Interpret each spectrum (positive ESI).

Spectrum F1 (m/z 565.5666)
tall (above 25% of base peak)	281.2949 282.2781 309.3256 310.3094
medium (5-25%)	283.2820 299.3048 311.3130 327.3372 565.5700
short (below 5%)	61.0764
Likely N-[2-(hexadecanoylamino)ethyl]octadecanamide, CCCCCCCCCCCCCCCCCC(=O)NCCNC(=O)CCCCCCCCCCCCCCC or a close isomer (C36H72N2O2, [M+H]+). Confidence 0.73. RT = 5.6 min.
Peak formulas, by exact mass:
  m/z 281.2949 C18H37N2+
  m/z 282.2781 C18H36NO+
  m/z 299.3048 C18H39N2O+
  m/z 309.3256 C20H41N2+
  m/z 310.3094 C20H40NO+
  m/z 327.3372 C20H43N2O+
  m/z 565.5700 precursor
Chance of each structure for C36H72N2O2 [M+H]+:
  N-[2-(hexadecanoylamino)ethyl]octadecanamide, CCCCCCCCCCCCCCCCCC(=O)NCCNC(=O)CCCCCCCCCCCCCCC, p=73%
  not listed, p=27%

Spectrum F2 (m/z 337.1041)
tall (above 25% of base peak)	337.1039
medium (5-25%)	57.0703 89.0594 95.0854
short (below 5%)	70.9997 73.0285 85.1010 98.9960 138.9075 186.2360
Best ion formula, uncertain: C18H18NaO5+. A better scan would help confirm this. Confidence 0.78. RT = 5.8 min.
Peak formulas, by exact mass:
  m/z 57.0703 C4H9+
  m/z 73.0285 C3H5O2+
  m/z 85.1010 C6H13+
  m/z 95.0854 C7H11+
  m/z 337.1039 precursor

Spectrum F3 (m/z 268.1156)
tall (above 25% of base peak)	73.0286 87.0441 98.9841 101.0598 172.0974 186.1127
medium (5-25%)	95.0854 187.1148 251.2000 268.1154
Likely formula C11H19NO5 ([M+Na]+, ion C11H19NNaO5+). This ion alone may not settle the call. Confidence 0.85. RT = 5.9 min.
Peak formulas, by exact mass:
  m/z 73.0286 C3H5O2+
  m/z 87.0441 C4H7O2+
  m/z 95.0854 C7H11+
  m/z 101.0598 C5H9O2+
  m/z 172.0974 C8H14NO3+
  m/z 186.1127 C9H16NO3+
  m/z 268.1154 precursor

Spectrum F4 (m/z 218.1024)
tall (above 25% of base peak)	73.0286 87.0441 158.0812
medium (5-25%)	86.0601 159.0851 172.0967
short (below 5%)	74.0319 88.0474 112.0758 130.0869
Likely formula C9H15NO5 ([M+H]+, ion C9H16NO5+). Confidence 0.80. RT = 5.8 min.
Peak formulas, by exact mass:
  m/z 73.0286 C3H5O2+
  m/z 86.0601 C4H8NO+
  m/z 87.0441 C4H7O2+
  m/z 158.0812 C7H12NO3+
  m/z 172.0967 C8H14NO3+
Chance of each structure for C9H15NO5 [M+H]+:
  2-[2-acetyloxyethyl(formyl)amino]ethyl acetate, CC(=O)OCCN(C=O)CCOC(C)=O, p=11%
  not listed, p=89%

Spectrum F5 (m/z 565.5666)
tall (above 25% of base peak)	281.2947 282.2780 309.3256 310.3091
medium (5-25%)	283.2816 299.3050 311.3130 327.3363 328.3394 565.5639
Likely N-[2-(hexadecanoylamino)ethyl]octadecanamide, CCCCCCCCCCCCCCCCCC(=O)NCCNC(=O)CCCCCCCCCCCCCCC or a close isomer (C36H72N2O2, [M+H]+). Confidence 0.73. RT = 5.8 min.
Peak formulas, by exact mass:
  m/z 281.2947 C18H37N2+
  m/z 282.2780 C18H36NO+
  m/z 299.3050 C18H39N2O+
  m/z 309.3256 C20H41N2+
  m/z 310.3091 C20H40NO+
  m/z 327.3363 C20H43N2O+
  m/z 565.5639 precursor
Chance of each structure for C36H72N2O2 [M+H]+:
  N-[2-(hexadecanoylamino)ethyl]octadecanamide, CCCCCCCCCCCCCCCCCC(=O)NCCNC(=O)CCCCCCCCCCCCCCC, p=73%
  not listed, p=27%

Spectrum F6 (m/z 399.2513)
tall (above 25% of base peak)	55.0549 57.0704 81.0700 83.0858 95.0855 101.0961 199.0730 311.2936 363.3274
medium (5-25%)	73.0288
Likely Tri(butoxyethyl)phosphate, CCCCOCCOP(=O)(OCCOCCCC)OCCOCCCC (C18H39O7P, [M+H]+). Confidence 0.83. RT = 5.4 min.
Peak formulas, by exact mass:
  m/z 55.0549 C4H7+
  m/z 57.0704 C4H9+
  m/z 73.0288 C3H5O2+
  m/z 81.0700 C6H9+
  m/z 83.0858 C6H11+
  m/z 95.0855 C7H11+
  m/z 101.0961 C6H13O+
  m/z 199.0730 C6H16O5P+
Chance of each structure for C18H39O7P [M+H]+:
  Tri(butoxyethyl)phosphate, CCCCOCCOP(=O)(OCCOCCCC)OCCOCCCC, p=83%
  not listed, p=17%

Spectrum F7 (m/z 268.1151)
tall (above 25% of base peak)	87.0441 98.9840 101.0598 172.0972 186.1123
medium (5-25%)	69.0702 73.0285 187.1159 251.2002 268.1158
Likely formula C11H19NO5 ([M+Na]+, ion C11H19NNaO5+). This ion alone may not settle the call. Confidence 0.85. RT = 5.8 min.
Peak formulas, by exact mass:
  m/z 69.0702 C5H9+
  m/z 73.0285 C3H5O2+
  m/z 87.0441 C4H7O2+
  m/z 101.0598 C5H9O2+
  m/z 172.0972 C8H14NO3+
  m/z 186.1123 C9H16NO3+
  m/z 268.1158 precursor

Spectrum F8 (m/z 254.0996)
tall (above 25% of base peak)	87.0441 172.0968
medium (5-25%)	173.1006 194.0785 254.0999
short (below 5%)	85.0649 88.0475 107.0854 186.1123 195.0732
[M+Na]+ of C10H17NO5; best candidate, uncertain: 2-[acetyl(2-acetyloxyethyl)amino]ethyl acetate, CC(=O)OCCN(CCOC(C)=O)C(C)=O. Likely class: Carboxylic acids and derivatives. Confidence 0.65. RT = 5.9 min.
Peak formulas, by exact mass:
  m/z 87.0441 C4H7O2+
  m/z 172.0968 C8H14NO3+
  m/z 194.0785 C8H13NNaO3+
  m/z 254.0999 precursor
Chance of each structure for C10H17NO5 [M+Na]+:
  2-[acetyl(2-acetyloxyethyl)amino]ethyl acetate, CC(=O)OCCN(CCOC(C)=O)C(C)=O, p=65%
  not listed, p=35%

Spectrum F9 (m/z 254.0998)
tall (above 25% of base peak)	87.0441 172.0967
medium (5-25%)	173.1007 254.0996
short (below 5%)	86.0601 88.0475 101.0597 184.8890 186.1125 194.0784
[M+Na]+ of C10H17NO5; best candidate, uncertain: 2-[acetyl(2-acetyloxyethyl)amino]ethyl acetate, CC(=O)OCCN(CCOC(C)=O)C(C)=O. Confidence 0.65. RT = 5.6 min.
Peak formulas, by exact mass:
  m/z 87.0441 C4H7O2+
  m/z 172.0967 C8H14NO3+
  m/z 194.0784 C8H13NNaO3+
  m/z 254.0996 precursor
Chance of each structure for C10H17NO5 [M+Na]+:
  2-[acetyl(2-acetyloxyethyl)amino]ethyl acetate, CC(=O)OCCN(CCOC(C)=O)C(C)=O, p=65%
  not listed, p=35%

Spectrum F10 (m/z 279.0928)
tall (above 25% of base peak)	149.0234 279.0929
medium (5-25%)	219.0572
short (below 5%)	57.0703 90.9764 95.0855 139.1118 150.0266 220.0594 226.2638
Best ion formula, uncertain: C18H16OP+. RT = 5.5 min

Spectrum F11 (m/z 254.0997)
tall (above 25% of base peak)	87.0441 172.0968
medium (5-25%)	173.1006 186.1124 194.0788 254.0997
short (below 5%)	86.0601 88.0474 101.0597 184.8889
[M+Na]+ of C10H17NO5; best candidate, uncertain: 2-[acetyl(2-acetyloxyethyl)amino]ethyl acetate, CC(=O)OCCN(CCOC(C)=O)C(C)=O. Confidence 0.65. RT = 5.4 min.
Peak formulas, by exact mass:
  m/z 87.0441 C4H7O2+
  m/z 172.0968 C8H14NO3+
  m/z 186.1124 C9H16NO3+
  m/z 194.0788 C8H13NNaO3+
  m/z 254.0997 precursor
Chance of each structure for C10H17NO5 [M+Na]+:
  2-[acetyl(2-acetyloxyethyl)amino]ethyl acetate, CC(=O)OCCN(CCOC(C)=O)C(C)=O, p=65%
  not listed, p=35%

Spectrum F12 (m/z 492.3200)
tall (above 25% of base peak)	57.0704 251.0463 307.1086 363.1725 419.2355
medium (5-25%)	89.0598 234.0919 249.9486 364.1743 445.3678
[M+NH4]+ of C28H43O4P; best candidate, uncertain: bis(2,4-ditert-butylphenyl) hydrogen phosphate, CC(C)(C)c1ccc(OP(=O)(O)Oc2ccc(C(C)(C)C)cc2C(C)(C)C)c(C(C)(C)C)c1. Confidence 0.62. RT = 5.5 min.
Peak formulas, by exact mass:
  m/z 57.0704 C4H9+
  m/z 234.0919 C16H12NO+
  m/z 307.1086 C16H20O4P+
  m/z 363.1725 C20H28O4P+
  m/z 419.2355 C24H36O4P+
Chance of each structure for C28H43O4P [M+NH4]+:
  bis(2,4-ditert-butylphenyl) hydrogen phosphate, CC(C)(C)c1ccc(OP(=O)(O)Oc2ccc(C(C)(C)C)cc2C(C)(C)C)c(C(C)(C)C)c1, p=62%
  bis(2,6-ditert-butylphenyl) hydrogen phosphate, CC(C)(C)c1cccc(C(C)(C)C)c1OP(=O)(O)Oc1c(C(C)(C)C)cccc1C(C)(C)C, p=4%
  bis(3,5-ditert-butylphenyl) hydrogen phosphate, CC(C)(C)c1cc(OP(=O)(O)Oc2cc(C(C)(C)C)cc(C(C)(C)C)c2)cc(C(C)(C)C)c1, p=3%
  not listed, p=31%

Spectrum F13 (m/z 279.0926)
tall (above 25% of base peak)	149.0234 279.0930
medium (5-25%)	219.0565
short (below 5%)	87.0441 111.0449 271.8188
Composition C18H16OP+; not identified further. RT = 5.7 min

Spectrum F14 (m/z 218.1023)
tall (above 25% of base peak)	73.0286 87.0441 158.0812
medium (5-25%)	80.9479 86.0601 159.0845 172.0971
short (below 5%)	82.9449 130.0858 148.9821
Likely formula C9H15NO5 ([M+H]+, ion C9H16NO5+). Confidence 0.82. RT = 5.6 min.
Peak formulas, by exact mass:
  m/z 73.0286 C3H5O2+
  m/z 86.0601 C4H8NO+
  m/z 87.0441 C4H7O2+
  m/z 130.0858 C6H12NO2+
  m/z 158.0812 C7H12NO3+
  m/z 172.0971 C8H14NO3+
Chance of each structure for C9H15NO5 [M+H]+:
  2-[2-acetyloxyethyl(formyl)amino]ethyl acetate, CC(=O)OCCN(C=O)CCOC(C)=O, p=11%
  not listed, p=89%

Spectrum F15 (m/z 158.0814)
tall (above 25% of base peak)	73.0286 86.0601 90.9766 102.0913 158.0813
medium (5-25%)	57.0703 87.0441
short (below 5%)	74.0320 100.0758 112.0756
Best ion formula, uncertain: C7H12NO3+. Confidence 0.81. RT = 5.3 min.
Peak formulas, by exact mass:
  m/z 57.0703 C4H9+
  m/z 73.0286 C3H5O2+
  m/z 86.0601 C4H8NO+
  m/z 87.0441 C4H7O2+
  m/z 102.0913 C5H12NO+
  m/z 112.0756 C6H10NO+
  m/z 158.0813 precursor

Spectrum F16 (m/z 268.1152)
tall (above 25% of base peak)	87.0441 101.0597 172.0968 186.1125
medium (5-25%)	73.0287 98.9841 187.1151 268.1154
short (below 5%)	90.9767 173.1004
Likely formula C11H19NO5 ([M+Na]+, ion C11H19NNaO5+). This ion alone may not settle the call. Confidence 0.85. RT = 5.6 min.
Peak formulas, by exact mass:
  m/z 73.0287 C3H5O2+
  m/z 87.0441 C4H7O2+
  m/z 101.0597 C5H9O2+
  m/z 172.0968 C8H14NO3+
  m/z 186.1125 C9H16NO3+
  m/z 268.1154 precursor

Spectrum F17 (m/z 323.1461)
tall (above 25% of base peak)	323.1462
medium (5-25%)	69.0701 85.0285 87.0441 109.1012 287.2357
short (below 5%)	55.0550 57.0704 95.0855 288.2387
Best ion formula, uncertain: C15H24NaO6+. A better scan would help confirm this. Confidence 0.70. RT = 5.6 min.
Peak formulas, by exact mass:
  m/z 55.0550 C4H7+
  m/z 57.0704 C4H9+
  m/z 69.0701 C5H9+
  m/z 85.0285 C4H5O2+
  m/z 87.0441 C4H7O2+
  m/z 95.0855 C7H11+
  m/z 109.1012 C8H13+
  m/z 323.1462 precursor

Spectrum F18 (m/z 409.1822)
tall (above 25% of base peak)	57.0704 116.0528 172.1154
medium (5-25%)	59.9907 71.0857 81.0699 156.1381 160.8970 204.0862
Best ion formula, uncertain: C16H34KO9+. This ion alone may not settle the call. Much of the strong signal is not assigned to this ion. RT = 5.8 min

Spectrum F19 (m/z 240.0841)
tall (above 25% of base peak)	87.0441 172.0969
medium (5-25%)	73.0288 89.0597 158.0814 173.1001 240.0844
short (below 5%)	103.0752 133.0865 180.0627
Likely formula C9H15NO5 ([M+Na]+, ion C9H15NNaO5+). This ion alone may not settle the call. Confidence 0.76. RT = 5.6 min.
Peak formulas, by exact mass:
  m/z 73.0288 C3H5O2+
  m/z 87.0441 C4H7O2+
  m/z 89.0597 C4H9O2+
  m/z 133.0865 C6H13O3+
  m/z 158.0814 C7H12NO3+
  m/z 172.0969 C8H14NO3+
  m/z 240.0844 precursor

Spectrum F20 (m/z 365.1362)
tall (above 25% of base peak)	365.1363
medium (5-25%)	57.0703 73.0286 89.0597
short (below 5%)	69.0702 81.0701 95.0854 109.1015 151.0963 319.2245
[M+Na]+ of C20H22O5; best candidate, uncertain: Di(propylene glycol) dibenzoate, CC(COCC(C)OC(=O)c1ccccc1)OC(=O)c1ccccc1. This ion alone may not settle the call. Confidence 0.52. RT = 5.6 min.
Peak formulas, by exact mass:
  m/z 57.0703 C4H9+
  m/z 69.0702 C5H9+
  m/z 73.0286 C3H5O2+
  m/z 81.0701 C6H9+
  m/z 95.0854 C7H11+
  m/z 109.1015 C8H13+
  m/z 151.0963 C6H15O4+
  m/z 365.1363 precursor

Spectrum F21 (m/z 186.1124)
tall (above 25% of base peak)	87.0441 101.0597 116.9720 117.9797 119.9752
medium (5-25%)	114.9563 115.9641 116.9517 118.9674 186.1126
Best ion formula, uncertain: C9H16NO3+. Much of the strong signal is not assigned to this ion. RT = 5.8 min

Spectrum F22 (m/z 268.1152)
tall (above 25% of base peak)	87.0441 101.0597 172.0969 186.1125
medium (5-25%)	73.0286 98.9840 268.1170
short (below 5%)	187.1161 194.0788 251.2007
Likely formula C11H19NO5 ([M+Na]+, ion C11H19NNaO5+). This ion alone may not settle the call. Confidence 0.85. RT = 6.1 min.
Peak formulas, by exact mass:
  m/z 73.0286 C3H5O2+
  m/z 87.0441 C4H7O2+
  m/z 101.0597 C5H9O2+
  m/z 172.0969 C8H14NO3+
  m/z 186.1125 C9H16NO3+
  m/z 268.1170 precursor

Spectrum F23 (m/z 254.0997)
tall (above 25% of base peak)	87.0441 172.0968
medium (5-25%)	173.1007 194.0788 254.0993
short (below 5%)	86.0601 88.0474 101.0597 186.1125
[M+Na]+ of C10H17NO5; best candidate, uncertain: 2-[acetyl(2-acetyloxyethyl)amino]ethyl acetate, CC(=O)OCCN(CCOC(C)=O)C(C)=O. Confidence 0.65. RT = 6.3 min.
Peak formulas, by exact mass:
  m/z 87.0441 C4H7O2+
  m/z 172.0968 C8H14NO3+
  m/z 194.0788 C8H13NNaO3+
  m/z 254.0993 precursor
Chance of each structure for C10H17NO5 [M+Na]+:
  2-[acetyl(2-acetyloxyethyl)amino]ethyl acetate, CC(=O)OCCN(CCOC(C)=O)C(C)=O, p=65%
  not listed, p=35%

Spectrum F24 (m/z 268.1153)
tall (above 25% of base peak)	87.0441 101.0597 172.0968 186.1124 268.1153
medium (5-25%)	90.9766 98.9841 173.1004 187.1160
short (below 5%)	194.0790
Likely formula C11H19NO5 ([M+Na]+, ion C11H19NNaO5+). This ion alone may not settle the call. Confidence 0.85. RT = 5.4 min.
Peak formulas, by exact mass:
  m/z 87.0441 C4H7O2+
  m/z 101.0597 C5H9O2+
  m/z 172.0968 C8H14NO3+
  m/z 186.1124 C9H16NO3+
  m/z 194.0790 C8H13NNaO3+
  m/z 268.1153 precursor

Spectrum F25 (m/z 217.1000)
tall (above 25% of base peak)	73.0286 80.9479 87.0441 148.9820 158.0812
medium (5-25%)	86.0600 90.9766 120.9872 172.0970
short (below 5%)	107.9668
Small ions: 87.0441 C4H7O2+, 86.0600 C4H8NO+, 73.0286 C3H5O2+. RT = 6.2 min

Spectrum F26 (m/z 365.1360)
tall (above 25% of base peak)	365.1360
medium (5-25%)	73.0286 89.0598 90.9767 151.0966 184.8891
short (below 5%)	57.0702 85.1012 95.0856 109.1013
Best ion formula, uncertain: C20H22NaO5+. This ion alone may not settle the call. Confidence 0.56. RT = 5.4 min.
Peak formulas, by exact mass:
  m/z 57.0702 C4H9+
  m/z 73.0286 C3H5O2+
  m/z 85.1012 C6H13+
  m/z 95.0856 C7H11+
  m/z 109.1013 C8H13+
  m/z 151.0966 C6H15O4+
  m/z 365.1360 precursor

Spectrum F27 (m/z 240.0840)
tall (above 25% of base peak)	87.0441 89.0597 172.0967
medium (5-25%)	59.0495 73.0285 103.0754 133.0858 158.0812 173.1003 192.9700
Likely formula C9H15NO5 ([M+Na]+, ion C9H15NNaO5+). This ion alone may not settle the call. Confidence 0.76. RT = 5.8 min.
Peak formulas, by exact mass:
  m/z 59.0495 C3H7O+
  m/z 73.0285 C3H5O2+
  m/z 87.0441 C4H7O2+
  m/z 89.0597 C4H9O2+
  m/z 103.0754 C5H11O2+
  m/z 133.0858 C6H13O3+
  m/z 158.0812 C7H12NO3+
  m/z 172.0967 C8H14NO3+

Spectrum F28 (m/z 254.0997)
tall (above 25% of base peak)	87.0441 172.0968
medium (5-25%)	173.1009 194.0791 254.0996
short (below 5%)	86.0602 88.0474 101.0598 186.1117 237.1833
[M+Na]+ of C10H17NO5; best candidate, uncertain: 2-[acetyl(2-acetyloxyethyl)amino]ethyl acetate, CC(=O)OCCN(CCOC(C)=O)C(C)=O. Likely class: Carboxylic acids and derivatives. Confidence 0.65. RT = 5.8 min.
Peak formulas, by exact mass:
  m/z 87.0441 C4H7O2+
  m/z 172.0968 C8H14NO3+
  m/z 194.0791 C8H13NNaO3+
  m/z 254.0996 precursor
Chance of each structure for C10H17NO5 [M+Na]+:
  2-[acetyl(2-acetyloxyethyl)amino]ethyl acetate, CC(=O)OCCN(CCOC(C)=O)C(C)=O, p=65%
  not listed, p=35%

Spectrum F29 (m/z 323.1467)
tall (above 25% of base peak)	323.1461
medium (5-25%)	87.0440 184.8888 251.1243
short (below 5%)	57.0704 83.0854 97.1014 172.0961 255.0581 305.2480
Best ion formula, uncertain: C15H24NaO6+. A better scan would help confirm this. Confidence 0.78. RT = 5.4 min.
Peak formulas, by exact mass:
  m/z 57.0704 C4H9+
  m/z 83.0854 C6H11+
  m/z 87.0440 C4H7O2+
  m/z 97.1014 C7H13+
  m/z 251.1243 C12H20NaO4+
  m/z 323.1461 precursor

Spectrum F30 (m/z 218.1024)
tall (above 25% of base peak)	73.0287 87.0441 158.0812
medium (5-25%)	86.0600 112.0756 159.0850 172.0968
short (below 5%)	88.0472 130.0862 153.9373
Likely formula C9H15NO5 ([M+H]+, ion C9H16NO5+). Confidence 0.80. RT = 6.0 min.
Peak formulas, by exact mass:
  m/z 73.0287 C3H5O2+
  m/z 86.0600 C4H8NO+
  m/z 87.0441 C4H7O2+
  m/z 112.0756 C6H10NO+
  m/z 158.0812 C7H12NO3+
  m/z 172.0968 C8H14NO3+
Chance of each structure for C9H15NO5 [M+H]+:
  2-[2-acetyloxyethyl(formyl)amino]ethyl acetate, CC(=O)OCCN(C=O)CCOC(C)=O, p=11%
  not listed, p=89%

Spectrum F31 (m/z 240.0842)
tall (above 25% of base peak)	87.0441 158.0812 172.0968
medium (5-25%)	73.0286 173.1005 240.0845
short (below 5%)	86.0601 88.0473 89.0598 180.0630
Likely formula C9H15NO5 ([M+Na]+, ion C9H15NNaO5+). This ion alone may not settle the call. Confidence 0.76. RT = 5.4 min.
Peak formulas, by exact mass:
  m/z 73.0286 C3H5O2+
  m/z 86.0601 C4H8NO+
  m/z 87.0441 C4H7O2+
  m/z 89.0598 C4H9O2+
  m/z 158.0812 C7H12NO3+
  m/z 172.0968 C8H14NO3+
  m/z 240.0845 precursor

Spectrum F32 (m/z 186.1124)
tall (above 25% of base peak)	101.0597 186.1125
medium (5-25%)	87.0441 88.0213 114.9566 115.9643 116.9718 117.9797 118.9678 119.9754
Best ion formula, uncertain: C9H16NO3+. Confidence 0.63. RT = 5.6 min.
Peak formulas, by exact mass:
  m/z 87.0441 C4H7O2+
  m/z 101.0597 C5H9O2+
  m/z 186.1125 precursor

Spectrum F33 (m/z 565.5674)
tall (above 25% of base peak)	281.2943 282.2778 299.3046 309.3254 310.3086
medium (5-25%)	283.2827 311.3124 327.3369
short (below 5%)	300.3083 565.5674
Likely N-[2-(hexadecanoylamino)ethyl]octadecanamide, CCCCCCCCCCCCCCCCCC(=O)NCCNC(=O)CCCCCCCCCCCCCCC or a close isomer (C36H72N2O2, [M+H]+). Confidence 0.73. RT = 6.1 min.
Peak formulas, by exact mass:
  m/z 281.2943 C18H37N2+
  m/z 282.2778 C18H36NO+
  m/z 299.3046 C18H39N2O+
  m/z 309.3254 C20H41N2+
  m/z 310.3086 C20H40NO+
  m/z 327.3369 C20H43N2O+
  m/z 565.5674 precursor
Chance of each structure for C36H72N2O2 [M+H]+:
  N-[2-(hexadecanoylamino)ethyl]octadecanamide, CCCCCCCCCCCCCCCCCC(=O)NCCNC(=O)CCCCCCCCCCCCCCC, p=73%
  not listed, p=27%

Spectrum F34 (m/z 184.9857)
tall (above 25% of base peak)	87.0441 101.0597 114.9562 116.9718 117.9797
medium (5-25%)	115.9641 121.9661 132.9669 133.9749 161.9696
Likely inorganic or metal-containing ion. Confidence 0.80. RT = 6.2 min

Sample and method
Acquired on: Q Exactive
Run details: run type: blank; method: C18 reverse phase, positive ESI, Q Exactive
Repository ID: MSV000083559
